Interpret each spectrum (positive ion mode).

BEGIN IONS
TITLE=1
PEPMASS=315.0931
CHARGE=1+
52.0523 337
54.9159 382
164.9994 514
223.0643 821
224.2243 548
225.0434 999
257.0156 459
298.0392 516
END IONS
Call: Reads as siloxane background ion. A better scan would help confirm this. Eluted at 2.9 min.

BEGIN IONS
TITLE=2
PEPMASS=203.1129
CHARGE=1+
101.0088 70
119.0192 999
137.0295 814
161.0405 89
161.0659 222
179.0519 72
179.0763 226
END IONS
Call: Reads as magnesium adduct ion (MgC8H19O4+). Eluted at 2.9 min.

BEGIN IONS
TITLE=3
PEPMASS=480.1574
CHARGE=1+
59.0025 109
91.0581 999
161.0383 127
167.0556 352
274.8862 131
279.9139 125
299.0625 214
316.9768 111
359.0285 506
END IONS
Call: Reads as siloxane background ion. Eluted at 2.9 min.

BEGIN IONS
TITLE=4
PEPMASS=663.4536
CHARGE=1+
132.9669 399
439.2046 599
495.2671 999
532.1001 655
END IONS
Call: Tentatively Tris(2,4-di-tert-butylphenyl)phosphate, CC(C)(C)c1ccc(OP(=O)(Oc2ccc(C(C)(C)C)cc2C(C)(C)C)Oc2ccc(C(C)(C)C)cc2C(C)(C)C)c(C(C)(C)C)c1 (C42H63O4P, [M+H]+). Eluted at 2.9 min.
Structure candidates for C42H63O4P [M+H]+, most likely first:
  Tris(2,4-di-tert-butylphenyl)phosphate, CC(C)(C)c1ccc(OP(=O)(Oc2ccc(C(C)(C)C)cc2C(C)(C)C)Oc2ccc(C(C)(C)C)cc2C(C)(C)C)c(C(C)(C)C)c1: 0.51
  other: 0.49
Annotated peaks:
  439.2046 = C26H32O4P+
  495.2671 = C30H40O4P+

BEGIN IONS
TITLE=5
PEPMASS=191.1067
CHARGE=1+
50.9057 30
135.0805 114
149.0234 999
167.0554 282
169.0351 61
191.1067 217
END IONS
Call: Composition C12H15O2+; not identified further. This ion alone may not settle the call. Much of the strong signal is not assigned to this ion. The spectrum may be mixed. Eluted at 2.9 min.

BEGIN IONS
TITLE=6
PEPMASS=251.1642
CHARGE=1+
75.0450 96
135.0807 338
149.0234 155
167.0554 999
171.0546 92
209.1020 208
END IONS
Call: Best ion formula, uncertain: C15H23O3+. The call may need more than this one scan. Much of the strong signal is not assigned to this ion. The spectrum may be mixed. Eluted at 2.9 min.

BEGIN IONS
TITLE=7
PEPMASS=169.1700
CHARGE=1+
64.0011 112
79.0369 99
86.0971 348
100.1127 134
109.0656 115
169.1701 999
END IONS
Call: C10H21N2+; most likely C10H20N2 as [M+H]+. No structure assigned. The spectrum may be mixed. Eluted at 2.9 min.
Structure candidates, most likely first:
  4-Piperidinopiperidine, C1CCN(C2CCNCC2)CC1 as [M+H]+: 0.30
  2-ethyl-3-methyl-2-aza-5-azoniaspiro[4.4]nonane, CCN1C[N+]2(CCCC2)CC1C as [M]+: 0.03
  other: 0.67
Annotated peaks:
  86.0971 = C5H12N+
  100.1127 = C6H14N+
  169.1701 = precursor

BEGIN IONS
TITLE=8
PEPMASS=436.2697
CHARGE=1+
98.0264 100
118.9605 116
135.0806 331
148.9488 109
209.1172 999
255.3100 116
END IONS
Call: Best ion formula, uncertain: C24H38NO6+. Eluted at 2.9 min.
Annotated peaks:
  135.0806 = C9H11O+
  209.1172 = C12H17O3+

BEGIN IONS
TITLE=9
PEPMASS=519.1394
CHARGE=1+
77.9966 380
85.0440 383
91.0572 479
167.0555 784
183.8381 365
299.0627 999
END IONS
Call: Reads as siloxane background ion. Eluted at 2.9 min.

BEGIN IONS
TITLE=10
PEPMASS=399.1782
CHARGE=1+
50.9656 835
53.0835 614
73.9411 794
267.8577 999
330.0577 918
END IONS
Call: Best ion formula, uncertain: C21H28NaO6+. This ion alone may not settle the call. Much of the strong signal is not assigned to this ion. Eluted at 2.9 min.

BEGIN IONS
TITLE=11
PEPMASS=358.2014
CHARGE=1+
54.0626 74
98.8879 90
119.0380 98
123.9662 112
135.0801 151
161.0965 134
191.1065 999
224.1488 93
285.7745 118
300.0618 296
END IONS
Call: Tentatively Bisphenol A diglycidyl ether, CC(C)(c1ccc(OCC2CO2)cc1)c1ccc(OCC2CO2)cc1 (C21H24O4, [M+NH4]+). Likely class: Benzene and substituted derivatives. Eluted at 3.0 min.
Structure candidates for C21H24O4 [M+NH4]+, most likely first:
  Bisphenol A diglycidyl ether, CC(C)(c1ccc(OCC2CO2)cc1)c1ccc(OCC2CO2)cc1: 0.68
  other: 0.32
Annotated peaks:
  135.0801 = C9H11O+
  161.0965 = C11H13O+
  191.1065 = C12H15O2+

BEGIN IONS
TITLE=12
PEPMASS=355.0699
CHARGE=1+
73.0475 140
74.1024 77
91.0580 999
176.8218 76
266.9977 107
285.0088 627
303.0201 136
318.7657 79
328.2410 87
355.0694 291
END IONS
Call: Reads as siloxane background ion. Eluted at 3.0 min.

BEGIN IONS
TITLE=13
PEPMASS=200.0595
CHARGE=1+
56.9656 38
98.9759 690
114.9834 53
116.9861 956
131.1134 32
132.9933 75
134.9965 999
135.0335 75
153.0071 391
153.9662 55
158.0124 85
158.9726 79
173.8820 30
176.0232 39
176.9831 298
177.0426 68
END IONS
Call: Reads as calcium adduct ion (CaC8H13N2Na+). Eluted at 3.0 min.

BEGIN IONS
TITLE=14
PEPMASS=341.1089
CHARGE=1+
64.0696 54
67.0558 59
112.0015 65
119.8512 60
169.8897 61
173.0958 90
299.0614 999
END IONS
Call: Reads as siloxane background ion. A better scan would help confirm this. Eluted at 3.0 min.

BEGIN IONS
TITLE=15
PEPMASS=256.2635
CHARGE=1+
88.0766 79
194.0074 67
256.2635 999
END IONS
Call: Composition C16H34NO+; not identified further. A better scan would help confirm this. Eluted at 3.0 min.
Structure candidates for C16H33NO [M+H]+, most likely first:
  N-tetradecylacetamide, CCCCCCCCCCCCCCNC(C)=O: 0.20
  Palmitamide, CCCCCCCCCCCCCCCC(N)=O: 0.08
  N-(12-methyltridecyl)acetamide, CC(=O)NCCCCCCCCCCCC(C)C: 0.08
  N-dodecylbutanamide, CCCCCCCCCCCCNC(=O)CCC: 0.04
  other: 0.60
Annotated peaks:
  88.0766 = C4H10NO+
  256.2635 = precursor

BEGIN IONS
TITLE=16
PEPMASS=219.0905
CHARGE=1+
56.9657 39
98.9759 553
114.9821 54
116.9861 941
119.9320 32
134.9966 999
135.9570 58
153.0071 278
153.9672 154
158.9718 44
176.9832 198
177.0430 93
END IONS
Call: Reads as calcium adduct ion (CaC8H19O4+). Eluted at 3.0 min.

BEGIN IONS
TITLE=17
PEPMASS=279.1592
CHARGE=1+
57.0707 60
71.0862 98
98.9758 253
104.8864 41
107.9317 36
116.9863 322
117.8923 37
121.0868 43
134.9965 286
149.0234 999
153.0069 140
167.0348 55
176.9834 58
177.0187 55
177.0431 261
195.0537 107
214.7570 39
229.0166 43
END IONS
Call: Tentatively MEHP, CCCCC(CC)COC(=O)c1ccccc1C(=O)O (C16H22O4, [M+H]+). Much of the strong signal is not assigned to this ion. Eluted at 3.0 min.

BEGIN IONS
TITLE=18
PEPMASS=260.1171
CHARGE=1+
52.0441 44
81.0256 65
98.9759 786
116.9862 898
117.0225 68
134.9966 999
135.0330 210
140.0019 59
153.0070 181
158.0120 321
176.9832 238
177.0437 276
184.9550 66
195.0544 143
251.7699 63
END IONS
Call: Reads as calcium adduct ion (CaC10H22NO4+). Eluted at 3.0 min.

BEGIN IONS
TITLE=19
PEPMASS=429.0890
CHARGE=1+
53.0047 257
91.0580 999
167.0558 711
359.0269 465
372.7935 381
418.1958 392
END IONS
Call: Reads as siloxane background ion. A better scan would help confirm this. Eluted at 3.0 min.

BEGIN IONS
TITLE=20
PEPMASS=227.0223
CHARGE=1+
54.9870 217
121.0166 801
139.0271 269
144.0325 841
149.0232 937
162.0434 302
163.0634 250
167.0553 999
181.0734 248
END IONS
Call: Reads as siloxane background ion. A better scan would help confirm this. The spectrum may be mixed. Eluted at 3.0 min.

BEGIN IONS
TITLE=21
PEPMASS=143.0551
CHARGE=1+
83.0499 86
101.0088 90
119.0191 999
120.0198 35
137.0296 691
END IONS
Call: Reads as magnesium adduct ion (MgC5H11O3+). Eluted at 3.0 min.

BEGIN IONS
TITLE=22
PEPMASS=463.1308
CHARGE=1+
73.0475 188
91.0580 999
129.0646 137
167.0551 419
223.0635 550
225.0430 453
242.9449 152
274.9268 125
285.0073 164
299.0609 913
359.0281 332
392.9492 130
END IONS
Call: Best ion formula, uncertain: C23H22F3N2O3S+. Likely class: Organooxygen compounds. Eluted at 3.0 min.
Annotated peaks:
  91.0580 = C4H11S+
  129.0646 = C3H8F3N2+
  167.0551 = C6H12FO2S+

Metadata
Source: Homo sapiens
MS platform: Thermo Scientific Q Exactive Orbitrap
Run details: treatment: intracerebroventricular transplantation of allogeneic neural stem cells; clinical group: secondary progressive multiple sclerosis; method: lipidomics positive mode; time: 1 month after transplantation; material: cerebrospinal fluid; time group: FU1
Project: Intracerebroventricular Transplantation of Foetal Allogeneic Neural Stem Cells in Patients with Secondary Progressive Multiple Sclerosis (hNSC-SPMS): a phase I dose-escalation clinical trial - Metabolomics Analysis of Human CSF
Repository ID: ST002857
